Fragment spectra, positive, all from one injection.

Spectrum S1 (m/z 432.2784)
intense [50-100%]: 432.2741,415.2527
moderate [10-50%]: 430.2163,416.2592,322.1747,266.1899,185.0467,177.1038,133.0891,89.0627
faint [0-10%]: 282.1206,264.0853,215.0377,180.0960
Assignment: Neutral losses: NH3 to 415.2527. No formula scored well. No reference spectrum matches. Retention time: 2.2 min.

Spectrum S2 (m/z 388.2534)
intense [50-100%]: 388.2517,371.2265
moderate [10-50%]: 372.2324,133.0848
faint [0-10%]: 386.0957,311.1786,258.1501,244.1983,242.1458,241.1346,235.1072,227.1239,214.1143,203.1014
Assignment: Neutral losses: NH3 to 371.2265. No formula scored well. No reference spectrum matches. Retention time: 2.2 min.

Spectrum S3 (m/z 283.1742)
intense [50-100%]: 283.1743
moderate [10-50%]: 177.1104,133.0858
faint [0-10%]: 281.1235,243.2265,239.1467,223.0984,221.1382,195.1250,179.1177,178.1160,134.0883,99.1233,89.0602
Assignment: [M+H]+ of C12H26O7; best candidate, uncertain: Hexaethylene glycol, OCCOCCOCCOCCOCCOCCO. A better scan would help confirm this. Retention time: 2.1 min.
Ranked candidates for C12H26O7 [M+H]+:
Hexaethylene glycol, OCCOCCOCCOCCOCCOCCO (0.53)
something else (0.47)

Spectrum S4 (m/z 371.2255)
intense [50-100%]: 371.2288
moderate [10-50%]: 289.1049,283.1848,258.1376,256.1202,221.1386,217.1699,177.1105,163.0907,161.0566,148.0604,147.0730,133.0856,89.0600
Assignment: Composition C16H35O9+; not identified further. A better scan would help confirm this. Retention time: 2.1 min.

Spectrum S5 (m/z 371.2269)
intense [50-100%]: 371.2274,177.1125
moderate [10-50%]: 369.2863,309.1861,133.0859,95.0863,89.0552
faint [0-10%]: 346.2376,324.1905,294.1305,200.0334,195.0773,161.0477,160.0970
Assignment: Composition C16H35O9+; not identified further. A better scan would help confirm this. Retention time: 2.2 min.

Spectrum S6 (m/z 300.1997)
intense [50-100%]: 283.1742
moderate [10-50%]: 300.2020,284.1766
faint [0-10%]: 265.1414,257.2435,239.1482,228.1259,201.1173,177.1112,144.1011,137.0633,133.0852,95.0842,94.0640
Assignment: Neutral losses: NH3 to 283.1742. Best ion formula, uncertain: C12H30NO7+. Another ion of the same compound would help confirm this. Retention time: 2.1 min.

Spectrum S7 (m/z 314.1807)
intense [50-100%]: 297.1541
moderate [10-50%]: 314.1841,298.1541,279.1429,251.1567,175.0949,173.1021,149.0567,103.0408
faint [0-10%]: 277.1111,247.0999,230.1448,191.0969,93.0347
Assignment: Neutral losses: NH3 to 297.1541, H2O + NH3 to 279.1429. Composition C12H28NO8+; not identified further. A better scan would help confirm this. Retention time: 2.1 min.

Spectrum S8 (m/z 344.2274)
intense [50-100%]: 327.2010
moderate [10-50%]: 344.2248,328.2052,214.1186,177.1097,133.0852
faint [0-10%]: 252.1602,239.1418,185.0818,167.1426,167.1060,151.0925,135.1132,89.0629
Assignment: Neutral losses: NH3 to 327.2010. [M+NH4]+ of C14H30O8; best candidate, uncertain: heptaethylene glycol, OCCOCCOCCOCCOCCOCCOCCO. A better scan would help confirm this. Retention time: 2.1 min.
Ranked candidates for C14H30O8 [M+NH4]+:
heptaethylene glycol, OCCOCCOCCOCCOCCOCCOCCO (0.55)
something else (0.45)

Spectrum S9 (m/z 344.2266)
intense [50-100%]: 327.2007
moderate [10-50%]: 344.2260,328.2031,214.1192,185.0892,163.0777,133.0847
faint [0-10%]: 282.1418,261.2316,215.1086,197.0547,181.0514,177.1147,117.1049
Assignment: Neutral losses: NH3 to 327.2007. [M+NH4]+ of C14H30O8; best candidate, uncertain: heptaethylene glycol, OCCOCCOCCOCCOCCOCCOCCO. A better scan would help confirm this. Retention time: 2.1 min.
Ranked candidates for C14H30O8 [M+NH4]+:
heptaethylene glycol, OCCOCCOCCOCCOCCOCCOCCO (0.56)
something else (0.44)

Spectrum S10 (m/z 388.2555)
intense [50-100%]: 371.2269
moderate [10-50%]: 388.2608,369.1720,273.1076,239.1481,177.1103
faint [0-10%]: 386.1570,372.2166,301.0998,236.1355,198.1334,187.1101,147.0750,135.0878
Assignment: Neutral losses: NH3 to 371.2269. Best ion formula, uncertain: C20H35N3NaO3+. A better scan would help confirm this. Retention time: 2.1 min.
Ranked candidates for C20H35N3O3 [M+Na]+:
CCOC(=O)N1CCCC(N2CCC(C(=O)NC3(C)CCC3)CC2)CC1 (0.12)
C14:0 N-Acyl Histidine, CCCCCCCCCCCCCC(=O)NC(Cc1cnc[nH]1)C(=O)O (0.04)
something else (0.84)

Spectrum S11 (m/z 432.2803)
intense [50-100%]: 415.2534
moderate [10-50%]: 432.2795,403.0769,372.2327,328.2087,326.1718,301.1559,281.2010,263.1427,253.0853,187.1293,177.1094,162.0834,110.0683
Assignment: Neutral losses: NH3 to 415.2534. Best ion formula, uncertain: C18H42NO10+. A better scan would help confirm this. Retention time: 2.2 min.

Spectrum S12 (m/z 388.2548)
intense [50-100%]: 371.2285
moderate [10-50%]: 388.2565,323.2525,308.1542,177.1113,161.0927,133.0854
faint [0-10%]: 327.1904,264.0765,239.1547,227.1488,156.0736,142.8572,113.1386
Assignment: Neutral losses: NH3 to 371.2285. Best ion formula, uncertain: C20H35N3NaO3+. A better scan would help confirm this. Retention time: 2.1 min.
Ranked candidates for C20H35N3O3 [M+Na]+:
CCOC(=O)N1CCCC(N2CCC(C(=O)NC3(C)CCC3)CC2)CC1 (0.12)
C14:0 N-Acyl Histidine, CCCCCCCCCCCCCC(=O)NC(Cc1cnc[nH]1)C(=O)O (0.04)
something else (0.84)

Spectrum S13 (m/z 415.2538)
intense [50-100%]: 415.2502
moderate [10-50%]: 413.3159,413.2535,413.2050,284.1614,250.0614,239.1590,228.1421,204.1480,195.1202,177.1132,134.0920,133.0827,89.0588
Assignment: Best ion formula, uncertain: C18H39O10+. Retention time: 2.2 min.

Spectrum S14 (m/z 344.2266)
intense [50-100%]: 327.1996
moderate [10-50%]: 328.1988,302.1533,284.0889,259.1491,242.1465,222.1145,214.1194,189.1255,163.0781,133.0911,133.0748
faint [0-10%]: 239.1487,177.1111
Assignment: Neutral losses: NH3 to 327.1996. [M+NH4]+ of C14H30O8; best candidate, uncertain: heptaethylene glycol, OCCOCCOCCOCCOCCOCCOCCO. A better scan would help confirm this. Retention time: 2.1 min.
Ranked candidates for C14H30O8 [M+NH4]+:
heptaethylene glycol, OCCOCCOCCOCCOCCOCCOCCO (0.55)
something else (0.45)

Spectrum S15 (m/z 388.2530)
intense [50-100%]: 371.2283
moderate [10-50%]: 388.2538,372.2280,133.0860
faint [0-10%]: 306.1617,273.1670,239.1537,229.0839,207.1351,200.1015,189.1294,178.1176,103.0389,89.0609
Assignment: Best ion formula, uncertain: C20H35N3NaO3+. A better scan would help confirm this. Retention time: 2.2 min.
Ranked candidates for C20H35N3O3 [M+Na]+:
CCOC(=O)N1CCCC(N2CCC(C(=O)NC3(C)CCC3)CC2)CC1 (0.10)
C14:0 N-Acyl Histidine, CCCCCCCCCCCCCC(=O)NC(Cc1cnc[nH]1)C(=O)O (0.04)
something else (0.86)

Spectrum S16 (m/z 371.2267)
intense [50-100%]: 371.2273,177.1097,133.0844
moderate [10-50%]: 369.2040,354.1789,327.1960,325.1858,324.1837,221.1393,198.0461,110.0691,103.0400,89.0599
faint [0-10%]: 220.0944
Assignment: Neutral losses: C2H6O to 325.1858. Main product ions: 325.1858 C14H29O8+, 221.1393 C10H21O5+, 133.0844 C6H13O3+, 89.0599 C4H9O2+. Composition C16H35O9+; not identified further. Retention time: 2.2 min.

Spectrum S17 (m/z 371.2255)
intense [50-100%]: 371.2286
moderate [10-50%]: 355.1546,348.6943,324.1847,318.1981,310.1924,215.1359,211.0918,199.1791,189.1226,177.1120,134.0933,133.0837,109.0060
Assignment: Composition C16H35O9+; not identified further. A better scan would help confirm this. Some main peaks are unassigned, so the spectrum may be mixed. Retention time: 2.1 min.

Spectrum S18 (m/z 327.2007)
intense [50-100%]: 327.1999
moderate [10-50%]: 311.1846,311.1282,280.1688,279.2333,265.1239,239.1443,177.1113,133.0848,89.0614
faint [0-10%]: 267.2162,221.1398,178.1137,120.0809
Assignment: Fragments with one fitting formula: 120.0809 C8H10N+. No formula scored well. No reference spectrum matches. Retention time: 2.2 min.

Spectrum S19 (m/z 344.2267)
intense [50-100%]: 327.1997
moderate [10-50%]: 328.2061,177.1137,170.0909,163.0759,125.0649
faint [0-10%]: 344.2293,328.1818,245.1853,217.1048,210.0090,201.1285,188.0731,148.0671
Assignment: Neutral losses: NH3 to 327.1997. Best ion formula, uncertain: C14H34NO8+. A better scan would help confirm this. Retention time: 2.0 min.

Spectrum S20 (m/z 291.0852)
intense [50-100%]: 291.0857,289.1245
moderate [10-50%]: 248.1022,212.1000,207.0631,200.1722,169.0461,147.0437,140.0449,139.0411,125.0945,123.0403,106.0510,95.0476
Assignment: Main product ions: 207.0631 C11H11O4+, 147.0437 C9H7O2+, 95.0476 C6H7O+. C15H15O6+; most likely C15H14O6 as [M+H]+. No structure assigned. Some main peaks are unassigned, so the spectrum may be mixed. Retention time: 2.1 min.

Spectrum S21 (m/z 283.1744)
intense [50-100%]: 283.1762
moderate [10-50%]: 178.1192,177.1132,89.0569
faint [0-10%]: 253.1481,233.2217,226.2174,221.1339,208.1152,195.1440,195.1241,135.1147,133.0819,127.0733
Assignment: Best ion formula, uncertain: C12H27O7+. Retention time: 2.1 min.

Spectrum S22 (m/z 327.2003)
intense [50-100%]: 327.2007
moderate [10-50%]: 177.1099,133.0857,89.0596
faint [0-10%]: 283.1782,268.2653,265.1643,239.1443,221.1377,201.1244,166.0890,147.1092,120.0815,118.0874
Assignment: Fragments with one fitting formula: 120.0815 C8H10N+, 89.0596 C4H9O2+. No formula scored well. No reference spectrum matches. Retention time: 2.2 min.

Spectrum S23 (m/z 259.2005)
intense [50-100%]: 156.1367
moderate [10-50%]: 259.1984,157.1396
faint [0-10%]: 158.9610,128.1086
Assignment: C13H27N2O3+; most likely C13H26N2O3 as [M+H]+. No structure assigned. A better scan would help confirm this. Retention time: 2.2 min.

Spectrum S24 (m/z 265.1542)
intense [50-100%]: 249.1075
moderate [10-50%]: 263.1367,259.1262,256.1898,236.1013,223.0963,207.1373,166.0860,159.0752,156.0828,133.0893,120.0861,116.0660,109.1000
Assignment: Best ion formula, uncertain: C14H21N2O3+. A better scan would help confirm this. Retention time: 2.2 min.

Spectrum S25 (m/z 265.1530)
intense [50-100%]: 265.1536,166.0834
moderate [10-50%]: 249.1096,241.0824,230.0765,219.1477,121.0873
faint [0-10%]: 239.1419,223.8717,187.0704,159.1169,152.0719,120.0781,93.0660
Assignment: Neutral losses: CH2O2 to 219.1477. Best ion formula, uncertain: C14H21N2O3+. A better scan would help confirm this. Retention time: 2.2 min.

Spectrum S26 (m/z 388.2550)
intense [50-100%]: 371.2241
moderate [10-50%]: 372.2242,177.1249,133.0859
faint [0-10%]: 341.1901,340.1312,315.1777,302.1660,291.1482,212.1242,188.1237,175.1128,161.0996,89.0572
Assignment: Best ion formula, uncertain: C20H35N3NaO3+. A better scan would help confirm this. Retention time: 2.2 min.

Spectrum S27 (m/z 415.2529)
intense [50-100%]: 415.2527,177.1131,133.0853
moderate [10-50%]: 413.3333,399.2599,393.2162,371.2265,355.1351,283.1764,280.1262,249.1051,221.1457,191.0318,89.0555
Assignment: Fragments: 371.2265 C16H35O9+, 283.1764 C12H27O7+, 133.0853 C6H13O3+. Composition C18H39O10+; not identified further. Retention time: 2.2 min.

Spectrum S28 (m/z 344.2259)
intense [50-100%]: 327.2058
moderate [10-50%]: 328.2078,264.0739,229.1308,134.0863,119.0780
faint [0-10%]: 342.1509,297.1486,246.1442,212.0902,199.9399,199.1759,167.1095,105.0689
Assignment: Composition C14H34NO8+; not identified further. A better scan would help confirm this. Some main peaks are unassigned, so the spectrum may be mixed. Retention time: 2.1 min.

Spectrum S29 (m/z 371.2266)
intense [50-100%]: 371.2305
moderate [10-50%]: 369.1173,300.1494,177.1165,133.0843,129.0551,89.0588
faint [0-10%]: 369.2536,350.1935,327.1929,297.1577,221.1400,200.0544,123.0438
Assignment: Fragments with one fitting formula: 89.0588 C4H9O2+. No formula scored well. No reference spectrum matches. Retention time: 2.1 min.

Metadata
Sample origin: Homo sapiens
Instrument: maXis
Preparation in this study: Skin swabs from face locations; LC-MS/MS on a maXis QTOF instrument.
Time: day 14, 4 hours after use
Treatment: Colgate facial cleanser
Material: facial skin swab
Data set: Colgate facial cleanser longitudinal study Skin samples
